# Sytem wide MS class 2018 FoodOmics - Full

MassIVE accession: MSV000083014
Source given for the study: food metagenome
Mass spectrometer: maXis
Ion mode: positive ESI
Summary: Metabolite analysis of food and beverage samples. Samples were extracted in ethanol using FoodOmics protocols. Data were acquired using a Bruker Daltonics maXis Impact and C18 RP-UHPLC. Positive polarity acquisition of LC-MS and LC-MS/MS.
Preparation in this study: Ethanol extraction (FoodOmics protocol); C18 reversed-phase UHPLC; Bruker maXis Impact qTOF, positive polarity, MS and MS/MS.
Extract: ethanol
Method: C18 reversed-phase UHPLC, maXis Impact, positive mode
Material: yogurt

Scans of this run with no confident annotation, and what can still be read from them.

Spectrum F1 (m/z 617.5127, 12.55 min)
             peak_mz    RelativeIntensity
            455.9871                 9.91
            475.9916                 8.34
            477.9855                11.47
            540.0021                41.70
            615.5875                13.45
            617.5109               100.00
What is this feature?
Reads as inorganic or metal-containing ion. A better scan would help confirm this. Estimated probability 0.78.

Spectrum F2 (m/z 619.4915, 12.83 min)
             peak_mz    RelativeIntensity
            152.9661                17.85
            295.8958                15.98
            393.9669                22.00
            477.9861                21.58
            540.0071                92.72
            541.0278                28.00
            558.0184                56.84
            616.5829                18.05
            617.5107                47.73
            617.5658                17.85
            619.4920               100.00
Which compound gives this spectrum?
The ion is C36H68NaO6+. A better scan would help confirm this. Much of the strong signal is not assigned to this ion.

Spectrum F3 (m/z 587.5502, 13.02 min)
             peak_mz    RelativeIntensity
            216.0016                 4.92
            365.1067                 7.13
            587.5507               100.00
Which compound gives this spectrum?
The ion is C36H72N2NaO2+. This ion alone may not settle the call.

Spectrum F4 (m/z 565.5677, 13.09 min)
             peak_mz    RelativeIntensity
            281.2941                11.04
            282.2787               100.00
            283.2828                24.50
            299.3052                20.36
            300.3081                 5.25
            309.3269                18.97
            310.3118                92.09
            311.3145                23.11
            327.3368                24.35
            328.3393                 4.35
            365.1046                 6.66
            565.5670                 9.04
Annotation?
Likely N-[2-(hexadecanoylamino)ethyl]octadecanamide, CCCCCCCCCCCCCCCCCC(=O)NCCNC(=O)CCCCCCCCCCCCCCC or a close isomer (C36H72N2O2, [M+H]+). Class: Fatty Acyls. Estimated probability 0.73.
Ranked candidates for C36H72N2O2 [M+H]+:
  0.73 N-[2-(hexadecanoylamino)ethyl]octadecanamide, CCCCCCCCCCCCCCCCCC(=O)NCCNC(=O)CCCCCCCCCCCCCCC
  0.27 none of these
Peak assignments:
  282.2787: C18H36NO+
  299.3052: C18H39N2O+
  309.3269: C20H41N2+
  310.3118: C20H40NO+
  327.3368: C20H43N2O+
  565.5670: C36H73N2O2+ (precursor)

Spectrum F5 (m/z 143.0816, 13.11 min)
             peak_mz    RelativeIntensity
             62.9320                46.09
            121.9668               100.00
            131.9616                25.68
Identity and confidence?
Tentative composition C6H11N2O2+. Much of the strong signal is not assigned to this ion.

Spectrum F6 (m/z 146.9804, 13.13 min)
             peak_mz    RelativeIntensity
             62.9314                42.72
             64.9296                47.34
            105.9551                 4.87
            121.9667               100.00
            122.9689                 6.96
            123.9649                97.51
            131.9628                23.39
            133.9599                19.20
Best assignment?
Reads as inorganic or metal-containing ion. Estimated probability 0.80.

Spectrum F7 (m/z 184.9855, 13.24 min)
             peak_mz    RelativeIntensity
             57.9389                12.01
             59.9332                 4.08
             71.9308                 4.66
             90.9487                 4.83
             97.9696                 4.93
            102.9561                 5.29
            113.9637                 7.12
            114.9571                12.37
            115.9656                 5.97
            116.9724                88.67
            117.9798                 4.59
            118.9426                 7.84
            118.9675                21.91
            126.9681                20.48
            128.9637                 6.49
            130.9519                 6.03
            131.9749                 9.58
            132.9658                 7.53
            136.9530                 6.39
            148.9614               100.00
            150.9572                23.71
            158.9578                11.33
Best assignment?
Reads as inorganic or metal-containing ion. Estimated probability 0.80.

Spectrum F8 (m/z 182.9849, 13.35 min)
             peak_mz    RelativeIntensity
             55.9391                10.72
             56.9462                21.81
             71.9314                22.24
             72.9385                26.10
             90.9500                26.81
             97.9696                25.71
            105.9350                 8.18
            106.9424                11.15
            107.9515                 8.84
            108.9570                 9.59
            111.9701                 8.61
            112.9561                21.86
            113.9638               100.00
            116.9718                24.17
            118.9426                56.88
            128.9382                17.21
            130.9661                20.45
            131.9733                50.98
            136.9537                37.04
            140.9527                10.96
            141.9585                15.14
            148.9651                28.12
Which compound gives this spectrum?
Reads as inorganic or metal-containing ion. Estimated probability 0.80.
